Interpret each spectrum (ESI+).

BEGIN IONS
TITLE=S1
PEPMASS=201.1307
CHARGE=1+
67.0545 1 C5H7+ loss of C6H14OS
69.0703 5 C5H9+ loss of C6H12OS
77.0058 9 C2H5OS+ loss of C9H16
81.0700 8 C6H9+ loss of C5H12OS
83.0856 5 C6H11+ loss of C5H10OS
90.9478 1
91.0212 3 C3H7OS+ loss of C8H14
95.0856 20 C7H11+ loss of C4H10OS
105.0369 1 C4H9OS+ loss of C7H12
109.1011 6 C8H13+ loss of C3H8OS
114.0553 1
115.9793 2
128.9509 5
129.9520 2
131.9744 5
137.9638 1
146.9614 4
149.9848 3
151.1483 5 C11H19+ loss of H2OS
155.9746 10
177.9568 6
201.1309 100 C11H21OS+ (precursor)
END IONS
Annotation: Ion formula probably C11H21OS+. Confidence 0.88. Retention 6.8 min.

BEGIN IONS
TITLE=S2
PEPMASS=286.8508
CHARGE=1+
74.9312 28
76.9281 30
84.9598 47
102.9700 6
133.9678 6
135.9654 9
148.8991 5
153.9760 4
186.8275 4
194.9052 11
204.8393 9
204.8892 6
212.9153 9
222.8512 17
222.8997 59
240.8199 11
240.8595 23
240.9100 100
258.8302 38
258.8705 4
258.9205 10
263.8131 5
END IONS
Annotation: Likely inorganic or metal-containing ion. Confidence 0.80. Retention 6.6 min.

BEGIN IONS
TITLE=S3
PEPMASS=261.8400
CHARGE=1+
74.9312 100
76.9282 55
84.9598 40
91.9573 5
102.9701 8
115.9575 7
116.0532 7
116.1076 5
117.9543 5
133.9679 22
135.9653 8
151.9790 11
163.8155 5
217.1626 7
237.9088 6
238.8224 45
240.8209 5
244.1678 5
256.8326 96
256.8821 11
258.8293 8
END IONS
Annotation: Likely inorganic or metal-containing ion. Confidence 0.80. Retention 6.7 min.

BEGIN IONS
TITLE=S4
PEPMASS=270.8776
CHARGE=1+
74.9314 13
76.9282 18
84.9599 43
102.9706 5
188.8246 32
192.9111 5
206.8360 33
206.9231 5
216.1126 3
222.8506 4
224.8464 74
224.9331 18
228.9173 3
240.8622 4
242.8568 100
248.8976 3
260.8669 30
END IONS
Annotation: Likely inorganic or metal-containing ion. Confidence 0.80. Retention 6.4 min.

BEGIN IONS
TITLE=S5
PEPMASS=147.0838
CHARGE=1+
55.0547 29 C4H7+ loss of C3H8OS
58.9954 2 C2H3S+ loss of C5H12O
61.0112 2 C2H5S+ loss of C5H10O
62.9903 12 CH3OS+ loss of C6H12
64.9277 2
69.0702 7 C5H9+ loss of C2H6OS
73.0108 2 C3H5S+ loss of C4H10O
74.9312 5
76.9283 5
77.0058 36 C2H5OS+ loss of C5H10
83.0129 2
84.9598 12
85.1013 5 C6H13+ loss of CH2OS
87.0263 5 C4H7S+ loss of C3H8O
88.9526 7
91.0212 6 C3H7OS+ loss of C4H8
95.0856 7 C7H11+ loss of H4OS
97.1012 31 C7H13+ loss of H2OS
102.9701 3
123.9645 13
124.0150 10
147.0839 100 C7H15OS+ (precursor)
END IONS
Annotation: Ion C7H15OS+, likely [M+H]+ of C7H14OS; structure open. Confidence 0.83. Retention 6.4 min.

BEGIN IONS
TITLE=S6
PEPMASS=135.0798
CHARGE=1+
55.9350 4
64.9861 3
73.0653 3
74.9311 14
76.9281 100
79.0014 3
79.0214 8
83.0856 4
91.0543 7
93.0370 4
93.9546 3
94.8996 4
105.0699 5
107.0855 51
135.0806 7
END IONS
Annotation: Ion formula probably C9H11O+. The call may need more than this one scan. Much of the strong signal is not assigned to this ion. Retention 6.8 min.

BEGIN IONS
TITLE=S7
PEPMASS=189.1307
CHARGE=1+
55.0547 10 C4H7+ loss of C6H14OS
57.0703 10 C4H9+ loss of C6H12OS
62.9904 8 CH3OS+ loss of C9H18
69.0702 16 C5H9+ loss of C5H12OS
71.0859 8 C5H11+ loss of C5H10OS
77.0058 21 C2H5OS+ loss of C8H16
81.0701 7 C6H9+ loss of C4H12OS
83.0856 32 C6H11+ loss of C4H10OS
91.0212 9 C3H7OS+ loss of C7H14
95.0852 4 C7H11+ loss of C3H10OS
97.1012 12 C7H13+ loss of C3H8OS
105.0369 4 C4H9OS+ loss of C6H12
107.9061 18
113.9638 11
115.0574 3 C6H11S+ loss of C4H10O
119.0525 2 C5H11OS+ loss of C5H10
125.9167 10
131.9742 4
143.9272 11
148.9326 12
166.9432 47
189.1308 100 C10H21OS+ (precursor)
END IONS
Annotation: Ion C10H21OS+, likely [M+H]+ of C10H20OS; structure open. Confidence 0.73. Retention 6.8 min.

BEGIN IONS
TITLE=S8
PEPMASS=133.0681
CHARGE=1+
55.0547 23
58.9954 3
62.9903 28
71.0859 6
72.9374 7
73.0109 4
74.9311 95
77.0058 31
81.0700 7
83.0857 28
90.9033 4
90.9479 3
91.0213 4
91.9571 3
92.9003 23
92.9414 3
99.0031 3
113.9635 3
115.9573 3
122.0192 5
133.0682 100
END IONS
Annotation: Ion formula probably C6H13OS+. Retention 7.0 min.

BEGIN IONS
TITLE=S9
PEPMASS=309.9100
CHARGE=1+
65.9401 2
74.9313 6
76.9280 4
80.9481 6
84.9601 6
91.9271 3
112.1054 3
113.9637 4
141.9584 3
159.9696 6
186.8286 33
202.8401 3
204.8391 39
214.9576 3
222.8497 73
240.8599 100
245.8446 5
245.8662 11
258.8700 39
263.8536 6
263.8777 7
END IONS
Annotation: Likely inorganic or metal-containing ion. Confidence 0.65. Retention 6.5 min.

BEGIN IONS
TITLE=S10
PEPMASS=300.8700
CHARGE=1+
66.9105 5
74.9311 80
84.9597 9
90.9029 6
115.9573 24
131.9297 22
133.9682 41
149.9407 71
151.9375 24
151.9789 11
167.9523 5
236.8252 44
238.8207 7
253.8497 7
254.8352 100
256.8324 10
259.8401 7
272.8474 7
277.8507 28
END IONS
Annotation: Likely inorganic or metal-containing ion. Confidence 0.80. Retention 6.7 min.

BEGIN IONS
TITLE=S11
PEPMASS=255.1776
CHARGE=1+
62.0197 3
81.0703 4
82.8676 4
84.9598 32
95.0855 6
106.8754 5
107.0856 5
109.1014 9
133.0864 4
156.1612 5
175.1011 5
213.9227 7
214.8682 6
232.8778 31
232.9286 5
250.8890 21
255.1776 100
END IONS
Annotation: Low-mass fragments fit 109.1014 C8H13+, 107.0856 C8H11+, 95.0855 C7H11+, 81.0703 C6H9+. No confident formula. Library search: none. Retention 6.9 min.

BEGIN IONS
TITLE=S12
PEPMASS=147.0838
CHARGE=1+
55.0547 27 C4H7+ loss of C3H8OS
58.9953 2 C2H3S+ loss of C5H12O
61.0110 2 C2H5S+ loss of C5H10O
62.9903 12 CH3OS+ loss of C6H12
65.0059 1
67.0545 1
69.0701 7 C5H9+ loss of C2H6OS
73.0109 3 C3H5S+ loss of C4H10O
77.0058 34 C2H5OS+ loss of C5H10
85.1013 5 C6H13+ loss of CH2OS
87.0263 5 C4H7S+ loss of C3H8O
88.9079 3
88.9526 4
91.0212 7 C3H7OS+ loss of C4H8
95.0856 7 C7H11+ loss of H4OS
97.1012 32 C7H13+ loss of H2OS
98.1046 1
105.0370 2 C4H9OS+ loss of C3H6
123.9645 3
124.0150 6
129.9343 1
147.0838 100 C7H15OS+ (precursor)
END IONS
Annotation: Ion C7H15OS+, likely [M+H]+ of C7H14OS; structure open. Confidence 0.85. Retention 6.8 min.

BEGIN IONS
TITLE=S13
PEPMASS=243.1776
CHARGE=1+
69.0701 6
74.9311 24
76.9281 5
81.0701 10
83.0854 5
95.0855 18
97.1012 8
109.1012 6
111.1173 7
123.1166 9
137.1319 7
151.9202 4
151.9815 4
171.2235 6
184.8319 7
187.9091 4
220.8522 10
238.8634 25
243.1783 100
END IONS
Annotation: Low-mass fragments fit 137.1319 C10H17+, 123.1166 C9H15+, 111.1173 C8H15+, 109.1012 C8H13+, 97.1012 C7H13+, 95.0855 C7H11+, 83.0854 C6H11+, 81.0701 C6H9+, 69.0701 C5H9+. No confident formula. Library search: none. Retention 7.0 min.

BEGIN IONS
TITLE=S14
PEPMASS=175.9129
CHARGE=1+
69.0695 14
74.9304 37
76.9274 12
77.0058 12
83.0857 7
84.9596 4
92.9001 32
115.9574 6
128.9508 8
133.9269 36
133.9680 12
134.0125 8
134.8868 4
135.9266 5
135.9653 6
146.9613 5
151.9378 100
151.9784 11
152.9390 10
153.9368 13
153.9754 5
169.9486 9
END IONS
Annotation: Likely inorganic or metal-containing ion. Confidence 0.80. Retention 6.4 min.

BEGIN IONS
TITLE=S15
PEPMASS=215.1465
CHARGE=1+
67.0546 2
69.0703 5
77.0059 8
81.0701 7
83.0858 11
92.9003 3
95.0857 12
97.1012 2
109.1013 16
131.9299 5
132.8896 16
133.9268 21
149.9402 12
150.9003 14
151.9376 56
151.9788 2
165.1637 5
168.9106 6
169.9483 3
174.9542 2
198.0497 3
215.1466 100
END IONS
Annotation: Ion formula probably C12H23OS+. The call may need more than this one scan. Retention 7.4 min.

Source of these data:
Acquired on: Q Exactive
Sample: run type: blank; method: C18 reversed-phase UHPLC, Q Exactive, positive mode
Data set: EMP 500 Metabolomics
MassIVE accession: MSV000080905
